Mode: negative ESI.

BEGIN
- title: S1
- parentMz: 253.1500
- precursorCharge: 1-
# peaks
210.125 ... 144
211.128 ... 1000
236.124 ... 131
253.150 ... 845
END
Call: Losses from the precursor: NH3 to 236.124. Ranked ion formulas (unconfirmed): C12H21N4S- (64% of fragment height). If right, neutral C12H22N4S, [M-H]-. If C12H21N4S-: fragments: 236.124 C12H18N3S-, 211.128 C11H19N2S-. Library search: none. Elutes at 17.3 min.

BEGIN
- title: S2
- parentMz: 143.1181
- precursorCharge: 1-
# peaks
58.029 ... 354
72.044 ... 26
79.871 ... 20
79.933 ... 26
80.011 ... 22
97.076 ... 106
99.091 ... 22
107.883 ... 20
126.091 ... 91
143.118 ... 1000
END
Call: Losses from the precursor: NH3 to 126.091, C2H6O to 97.076. Formula: undetermined. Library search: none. Elutes at 15.9 min.

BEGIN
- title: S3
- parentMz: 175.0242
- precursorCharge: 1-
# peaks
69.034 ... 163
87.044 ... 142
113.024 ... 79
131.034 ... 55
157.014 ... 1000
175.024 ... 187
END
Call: Best ion formula, uncertain: C6H7O6-. This spectrum alone may not be enough to confirm it. (p = 0.68). Elutes at 15.2 min.
Peak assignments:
  175.024 precursor
  157.014 C6H5O5-

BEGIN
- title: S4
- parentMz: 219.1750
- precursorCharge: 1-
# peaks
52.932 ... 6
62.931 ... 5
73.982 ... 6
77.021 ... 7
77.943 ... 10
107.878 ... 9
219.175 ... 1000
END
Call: Best ion formula, uncertain: C15H23O-. This scan alone may not settle the call. Elutes at 27.8 min.

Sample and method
Organism: Homo sapiens
Instrument: Thermo Q Exactive HF hybrid Orbitrap
Material: feces
Clinical group: not peanut allergic (tolerant)
Time: infancy
Sample metadata: chromatography: HILIC; SeQuant ZIC-pHILIC (150 x 2.1 mm,5um); allergic infant: Tolerant infant
Title: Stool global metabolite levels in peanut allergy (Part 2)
